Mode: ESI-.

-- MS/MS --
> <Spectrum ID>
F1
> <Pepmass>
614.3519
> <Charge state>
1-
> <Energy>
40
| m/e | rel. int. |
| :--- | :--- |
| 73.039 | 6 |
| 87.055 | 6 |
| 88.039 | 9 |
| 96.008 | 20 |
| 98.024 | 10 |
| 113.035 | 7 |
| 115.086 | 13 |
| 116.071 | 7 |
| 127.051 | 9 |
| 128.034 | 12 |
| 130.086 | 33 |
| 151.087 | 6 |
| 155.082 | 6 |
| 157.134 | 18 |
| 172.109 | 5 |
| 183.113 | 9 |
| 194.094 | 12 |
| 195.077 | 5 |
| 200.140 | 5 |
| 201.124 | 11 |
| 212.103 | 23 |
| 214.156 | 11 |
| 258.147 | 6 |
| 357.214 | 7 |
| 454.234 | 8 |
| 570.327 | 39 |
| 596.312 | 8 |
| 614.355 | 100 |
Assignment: Tentative composition C27H48N7O9-. Confidence 0.52. Observed at 332 s.
Peak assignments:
614.355 = C27H48N7O9- precursor
570.327 = C25H44N7O8-
454.234 = C25H32N3O5-
212.103 = C9H14N3O3-
201.124 = C9H17N2O3-
200.140 = C9H18N3O2-
195.077 = C9H11N2O3-
194.094 = C9H12N3O2-
183.113 = C9H15N2O2-
172.109 = C7H14N3O2-
157.134 = C8H17N2O-
155.082 = C7H11N2O2-
151.087 = C8H11N2O-
130.086 = C6H12NO2-
128.034 = C5H6NO3-
127.051 = C5H7N2O2-
116.071 = C5H10NO2-
115.086 = C5H11N2O-
113.035 = C4H5N2O2-
98.024 = C4H4NO2-
96.008 = C4H2NO2-
88.039 = C3H6NO2-
87.055 = C3H7N2O-
73.039 = C2H5N2O-

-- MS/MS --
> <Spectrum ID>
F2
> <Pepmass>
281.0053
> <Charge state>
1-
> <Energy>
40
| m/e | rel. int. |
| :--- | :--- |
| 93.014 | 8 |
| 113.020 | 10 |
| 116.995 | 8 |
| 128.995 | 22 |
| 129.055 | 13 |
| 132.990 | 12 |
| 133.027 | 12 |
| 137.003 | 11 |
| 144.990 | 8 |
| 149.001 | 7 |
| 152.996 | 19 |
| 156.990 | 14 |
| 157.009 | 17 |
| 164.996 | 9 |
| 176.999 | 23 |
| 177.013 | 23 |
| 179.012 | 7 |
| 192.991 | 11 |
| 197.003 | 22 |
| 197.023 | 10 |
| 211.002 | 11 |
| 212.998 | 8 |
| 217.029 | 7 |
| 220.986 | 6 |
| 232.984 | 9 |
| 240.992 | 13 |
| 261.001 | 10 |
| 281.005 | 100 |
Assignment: Tentative composition C8H4F7O3-. Another ion of the same compound would help confirm this. Confidence 0.88. The spectrum may be mixed. Observed at 332 s.
Peak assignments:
281.005 = C8H4F7O3- precursor
232.984 = C7F7O-
211.002 = C7H3F4O3-
177.013 = C5H3F6-
156.990 = C2F7-
133.027 = C6H4F3-
132.990 = C5F3O-
116.995 = C5F3-
113.020 = C6H3F2-

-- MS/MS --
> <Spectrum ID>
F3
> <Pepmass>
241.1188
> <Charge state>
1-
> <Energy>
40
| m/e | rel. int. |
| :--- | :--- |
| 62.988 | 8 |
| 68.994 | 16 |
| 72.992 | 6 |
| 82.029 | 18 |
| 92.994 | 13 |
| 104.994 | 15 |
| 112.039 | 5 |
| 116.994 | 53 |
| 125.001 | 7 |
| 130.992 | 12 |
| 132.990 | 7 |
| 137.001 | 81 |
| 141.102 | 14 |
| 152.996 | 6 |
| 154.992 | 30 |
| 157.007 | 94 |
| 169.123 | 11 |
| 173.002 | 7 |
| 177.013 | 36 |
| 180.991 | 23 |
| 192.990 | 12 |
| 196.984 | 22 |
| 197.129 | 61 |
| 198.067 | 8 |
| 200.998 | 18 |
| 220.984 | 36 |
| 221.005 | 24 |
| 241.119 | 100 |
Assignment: Ion C11H17N2O4-, likely [M-H]- of C11H18N2O4; structure open. Much of the strong signal is not assigned to this ion. The spectrum may be mixed. Observed at 333 s.

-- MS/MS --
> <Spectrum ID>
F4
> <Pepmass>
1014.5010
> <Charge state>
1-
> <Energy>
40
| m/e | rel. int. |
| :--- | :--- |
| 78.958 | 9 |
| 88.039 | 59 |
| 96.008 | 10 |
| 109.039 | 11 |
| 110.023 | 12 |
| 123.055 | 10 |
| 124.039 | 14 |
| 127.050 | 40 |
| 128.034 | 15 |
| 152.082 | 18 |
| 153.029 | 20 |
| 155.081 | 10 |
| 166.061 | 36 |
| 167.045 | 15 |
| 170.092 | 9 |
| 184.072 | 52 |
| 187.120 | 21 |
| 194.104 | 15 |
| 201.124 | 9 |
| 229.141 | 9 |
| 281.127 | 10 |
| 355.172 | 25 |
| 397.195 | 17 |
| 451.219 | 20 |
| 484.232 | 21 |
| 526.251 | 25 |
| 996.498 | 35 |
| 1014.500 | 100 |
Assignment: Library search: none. No formula scored well. Observed at 332 s.

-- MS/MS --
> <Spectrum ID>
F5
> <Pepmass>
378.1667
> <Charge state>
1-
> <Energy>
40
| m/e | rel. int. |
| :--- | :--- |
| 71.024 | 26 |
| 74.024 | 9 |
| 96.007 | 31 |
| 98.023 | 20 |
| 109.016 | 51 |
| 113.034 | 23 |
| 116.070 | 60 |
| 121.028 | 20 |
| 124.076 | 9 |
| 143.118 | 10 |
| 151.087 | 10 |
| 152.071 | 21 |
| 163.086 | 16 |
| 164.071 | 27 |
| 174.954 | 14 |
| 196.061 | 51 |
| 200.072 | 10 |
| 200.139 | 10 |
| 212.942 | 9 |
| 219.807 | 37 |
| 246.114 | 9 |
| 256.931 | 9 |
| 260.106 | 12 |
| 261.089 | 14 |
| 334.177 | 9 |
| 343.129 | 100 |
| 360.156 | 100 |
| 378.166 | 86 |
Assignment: [M-H]- of C18H25N3O6; a weak lead is Asp-Val-Phe, CC(C)C(NC(=O)C(N)CC(=O)O)C(=O)NC(Cc1ccccc1)C(=O)O or something close to it. Confidence 0.52. Observed at 332 s.
Peak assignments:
378.166 = C18H24N3O6- precursor
360.156 = C18H22N3O5-
343.129 = C18H19N2O5-
334.177 = C17H24N3O4-
261.089 = C13H13N2O4-
246.114 = C14H16NO3-
200.139 = C9H18N3O2-
200.072 = C12H10NO2-
196.061 = C9H10NO4-
164.071 = C9H10NO2-
163.086 = C9H11N2O-
152.071 = C8H10NO2-
151.087 = C8H11N2O-
143.118 = C7H15N2O-
124.076 = C7H10NO-
121.028 = C7H5O2-
116.070 = C5H10NO2-
113.034 = C4H5N2O2-
98.023 = C4H4NO2-
96.007 = C4H2NO2-
74.024 = C2H4NO2-
71.024 = C2H3N2O-

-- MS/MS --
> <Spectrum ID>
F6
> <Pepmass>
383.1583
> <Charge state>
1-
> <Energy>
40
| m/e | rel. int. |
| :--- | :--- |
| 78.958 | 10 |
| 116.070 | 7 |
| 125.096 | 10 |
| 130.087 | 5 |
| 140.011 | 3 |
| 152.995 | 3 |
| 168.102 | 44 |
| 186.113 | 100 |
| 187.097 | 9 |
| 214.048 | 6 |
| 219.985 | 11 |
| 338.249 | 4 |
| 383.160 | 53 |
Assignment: Ion C14H28N2O8P-, likely [M-H]- of C14H29N2O8P; structure open. Confidence 0.77. Observed at 332 s.
Peak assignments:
383.160 = C14H28N2O8P- precursor
214.048 = C5H13NO6P-
187.097 = C9H15O4-
186.113 = C9H16NO3-
168.102 = C9H14NO2-
130.087 = C6H12NO2-
125.096 = C8H13O-
116.070 = C5H10NO2-
78.958 = O3P-

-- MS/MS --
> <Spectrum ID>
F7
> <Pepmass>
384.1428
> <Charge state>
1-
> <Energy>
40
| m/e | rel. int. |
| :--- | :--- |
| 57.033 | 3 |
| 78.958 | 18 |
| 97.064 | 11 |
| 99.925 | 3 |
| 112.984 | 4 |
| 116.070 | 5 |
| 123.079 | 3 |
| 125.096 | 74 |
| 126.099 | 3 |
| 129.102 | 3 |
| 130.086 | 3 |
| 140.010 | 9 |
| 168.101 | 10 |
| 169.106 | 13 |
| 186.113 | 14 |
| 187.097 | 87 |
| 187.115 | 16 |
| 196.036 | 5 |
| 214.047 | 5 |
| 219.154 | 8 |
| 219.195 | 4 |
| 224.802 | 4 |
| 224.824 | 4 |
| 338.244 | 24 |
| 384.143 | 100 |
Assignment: A weak lead: LPE 9:1;O2, C14H28NO9P, [M-H]-. Confidence 0.77. The spectrum may be mixed. Observed at 333 s.
Peak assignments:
384.143 = C14H27NO9P- precursor
219.195 = C12H27O3-
214.047 = C5H13NO6P-
196.036 = C5H11NO5P-
187.097 = C9H15O4-
186.113 = C9H16NO3-
140.010 = C2H7NO4P-
125.096 = C8H13O-
116.070 = C5H10NO2-
97.064 = C6H9O-
78.958 = O3P-

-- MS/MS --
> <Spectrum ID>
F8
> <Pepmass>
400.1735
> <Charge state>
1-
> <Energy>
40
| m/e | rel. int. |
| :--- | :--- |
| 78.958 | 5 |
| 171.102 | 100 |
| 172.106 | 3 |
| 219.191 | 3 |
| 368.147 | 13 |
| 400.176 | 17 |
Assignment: Ion C15H31NO9P-, likely [M-H]- of C15H32NO9P; structure open. Class: Glycerophospholipids. Confidence 0.88. Observed at 332 s.
Peak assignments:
400.176 = C15H31NO9P- precursor
368.147 = C14H27NO8P-
171.102 = C9H15O3-
78.958 = O3P-

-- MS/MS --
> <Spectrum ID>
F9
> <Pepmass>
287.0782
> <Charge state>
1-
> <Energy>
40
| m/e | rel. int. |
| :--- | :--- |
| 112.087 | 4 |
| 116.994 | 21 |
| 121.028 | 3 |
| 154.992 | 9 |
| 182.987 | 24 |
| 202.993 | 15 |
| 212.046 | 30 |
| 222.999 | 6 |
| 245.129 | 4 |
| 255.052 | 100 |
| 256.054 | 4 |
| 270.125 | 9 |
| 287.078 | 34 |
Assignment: Tentative composition C13H11N4O4-. Confidence 0.56. The spectrum may be mixed. Observed at 334 s.
Peak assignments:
287.078 = C13H11N4O4- precursor
255.052 = C12H7N4O3-
212.046 = C11H6N3O2-
116.994 = C2HN2O4-

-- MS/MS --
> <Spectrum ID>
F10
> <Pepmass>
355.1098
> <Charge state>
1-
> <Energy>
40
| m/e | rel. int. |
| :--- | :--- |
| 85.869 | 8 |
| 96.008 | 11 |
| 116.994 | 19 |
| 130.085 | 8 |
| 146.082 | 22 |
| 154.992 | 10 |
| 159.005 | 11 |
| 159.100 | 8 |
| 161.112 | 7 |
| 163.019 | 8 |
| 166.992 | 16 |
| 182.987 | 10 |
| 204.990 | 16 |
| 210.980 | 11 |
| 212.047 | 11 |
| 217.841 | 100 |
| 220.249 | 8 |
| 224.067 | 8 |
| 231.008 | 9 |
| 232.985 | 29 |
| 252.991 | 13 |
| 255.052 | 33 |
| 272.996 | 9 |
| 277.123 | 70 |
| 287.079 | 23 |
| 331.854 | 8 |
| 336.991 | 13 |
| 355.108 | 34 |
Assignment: Ion C13H24ClN2O5S-, likely [M+Cl]- of C13H24N2O5S; structure open. Another ion of the same compound would help confirm this. Confidence 0.93. Observed at 333 s.
Peak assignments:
355.108 = C13H24ClN2O5S- precursor
287.079 = C12H16ClN2O4-
277.123 = C11H21N2O4S-
255.052 = C11H12ClN2O3-
252.991 = C8H10ClO5S-
231.008 = C6H12ClO5S-
224.067 = C8H15ClNO4-
212.047 = C10H11ClNO2-
204.990 = C7H6ClO5-
161.112 = C7H17N2S-
146.082 = C6H12NO3-
116.994 = C2HN2O4-
96.008 = C4H2NO2-

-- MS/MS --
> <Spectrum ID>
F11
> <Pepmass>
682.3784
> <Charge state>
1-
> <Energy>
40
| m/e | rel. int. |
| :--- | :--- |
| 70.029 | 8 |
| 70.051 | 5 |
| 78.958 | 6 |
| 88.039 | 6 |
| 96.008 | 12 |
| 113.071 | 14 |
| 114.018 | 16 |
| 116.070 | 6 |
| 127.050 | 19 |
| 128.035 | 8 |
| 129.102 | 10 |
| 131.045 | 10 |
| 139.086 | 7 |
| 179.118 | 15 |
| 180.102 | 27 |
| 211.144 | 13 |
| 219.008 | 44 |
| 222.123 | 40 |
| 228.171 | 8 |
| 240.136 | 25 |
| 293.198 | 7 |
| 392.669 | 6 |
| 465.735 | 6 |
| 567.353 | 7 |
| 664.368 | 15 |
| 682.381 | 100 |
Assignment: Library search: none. No formula scored well. Mass differences fit H2O to 664.368. Observed at 332 s.

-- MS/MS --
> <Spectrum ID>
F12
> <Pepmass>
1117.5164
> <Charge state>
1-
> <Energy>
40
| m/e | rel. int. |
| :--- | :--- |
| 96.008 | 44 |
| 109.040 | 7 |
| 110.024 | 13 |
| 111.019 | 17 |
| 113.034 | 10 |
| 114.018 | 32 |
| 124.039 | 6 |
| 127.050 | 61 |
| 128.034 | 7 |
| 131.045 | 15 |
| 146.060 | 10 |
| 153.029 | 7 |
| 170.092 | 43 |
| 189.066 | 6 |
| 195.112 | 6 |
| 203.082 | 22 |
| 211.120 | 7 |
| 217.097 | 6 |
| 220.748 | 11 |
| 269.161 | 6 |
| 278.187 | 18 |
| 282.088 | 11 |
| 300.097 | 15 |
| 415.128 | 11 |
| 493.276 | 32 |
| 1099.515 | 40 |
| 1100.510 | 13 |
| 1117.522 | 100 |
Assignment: Tentative composition C54H73N10O16-. Confidence 0.56. Observed at 333 s.
Peak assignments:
1117.522 = C54H73N10O16- precursor
1099.515 = C54H71N10O15-
278.187 = C15H24N3O2-
217.097 = C12H13N2O2-
203.082 = C11H11N2O2-
195.112 = C10H15N2O2-
189.066 = C10H9N2O2-
170.092 = C7H12N3O2-
153.029 = C6H5N2O3-
146.060 = C9H8NO-
131.045 = C4H7N2O3-
128.034 = C5H6NO3-
127.050 = C5H7N2O2-
124.039 = C6H6NO2-
114.018 = C4H4NO3-
113.034 = C4H5N2O2-
111.019 = C4H3N2O2-
110.024 = C5H4NO2-
109.040 = C5H5N2O-
96.008 = C4H2NO2-

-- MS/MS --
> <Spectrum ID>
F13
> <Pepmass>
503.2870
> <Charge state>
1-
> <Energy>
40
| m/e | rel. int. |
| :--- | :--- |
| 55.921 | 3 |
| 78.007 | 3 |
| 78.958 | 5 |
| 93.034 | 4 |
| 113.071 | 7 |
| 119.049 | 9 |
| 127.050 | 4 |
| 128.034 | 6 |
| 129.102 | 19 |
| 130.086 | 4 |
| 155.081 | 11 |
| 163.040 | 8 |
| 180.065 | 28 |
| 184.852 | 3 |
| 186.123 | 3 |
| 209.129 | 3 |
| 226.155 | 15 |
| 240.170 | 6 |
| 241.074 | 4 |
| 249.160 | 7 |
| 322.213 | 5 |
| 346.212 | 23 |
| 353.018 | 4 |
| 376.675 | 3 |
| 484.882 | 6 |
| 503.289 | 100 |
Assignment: Tentative composition C26H39N4O6-. Confidence 0.66. Observed at 333 s.
Peak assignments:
503.289 = C26H39N4O6- precursor
346.212 = C19H28N3O3-
322.213 = C17H28N3O3-
249.160 = C14H21N2O2-
240.170 = C12H22N3O2-
226.155 = C11H20N3O2-
209.129 = C11H17N2O2-
186.123 = C8H16N3O2-
180.065 = C9H10NO3-
163.040 = C9H7O3-
155.081 = C7H11N2O2-
130.086 = C6H12NO2-
129.102 = C6H13N2O-
128.034 = C5H6NO3-
127.050 = C5H7N2O2-
119.049 = C8H7O-
113.071 = C5H9N2O-
93.034 = C6H5O-

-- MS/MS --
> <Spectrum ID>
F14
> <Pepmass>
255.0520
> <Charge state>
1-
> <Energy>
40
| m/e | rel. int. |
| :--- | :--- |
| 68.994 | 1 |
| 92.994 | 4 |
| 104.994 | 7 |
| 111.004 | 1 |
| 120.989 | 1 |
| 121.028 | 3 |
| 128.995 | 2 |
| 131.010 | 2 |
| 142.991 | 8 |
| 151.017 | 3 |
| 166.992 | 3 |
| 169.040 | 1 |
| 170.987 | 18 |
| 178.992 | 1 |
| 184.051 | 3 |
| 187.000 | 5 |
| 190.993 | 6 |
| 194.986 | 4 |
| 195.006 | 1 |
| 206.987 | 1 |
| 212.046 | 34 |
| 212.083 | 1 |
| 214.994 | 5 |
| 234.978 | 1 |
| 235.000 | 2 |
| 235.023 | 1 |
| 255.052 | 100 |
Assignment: Ion C12H7N4O3-, likely [M-H]- of C12H8N4O3; structure open. The spectrum may be mixed. Observed at 333 s.

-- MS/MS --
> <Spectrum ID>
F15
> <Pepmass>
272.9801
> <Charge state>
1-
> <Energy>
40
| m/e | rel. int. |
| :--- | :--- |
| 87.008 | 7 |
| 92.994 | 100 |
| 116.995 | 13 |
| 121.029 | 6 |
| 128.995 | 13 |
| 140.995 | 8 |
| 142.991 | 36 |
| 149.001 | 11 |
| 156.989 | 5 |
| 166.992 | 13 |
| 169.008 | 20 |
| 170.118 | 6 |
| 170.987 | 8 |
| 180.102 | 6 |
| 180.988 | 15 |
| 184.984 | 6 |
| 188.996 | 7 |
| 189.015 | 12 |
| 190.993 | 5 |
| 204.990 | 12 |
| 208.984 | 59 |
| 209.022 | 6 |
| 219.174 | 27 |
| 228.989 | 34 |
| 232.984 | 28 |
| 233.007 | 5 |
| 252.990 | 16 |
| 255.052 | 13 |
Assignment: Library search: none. No formula scored well. Mass differences fit CO2 to 228.989. The spectrum may be mixed. Observed at 333 s.

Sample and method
Source: Edwardsiella tarda
MS platform: Agilent 6470A
Time: 5 h
Material: Bacterial cells
Medium: M9 minimal medium
Strain: ATCC 15947
Treatment: exogenous L-arginine
Sample: sample source: Wild-type
Project: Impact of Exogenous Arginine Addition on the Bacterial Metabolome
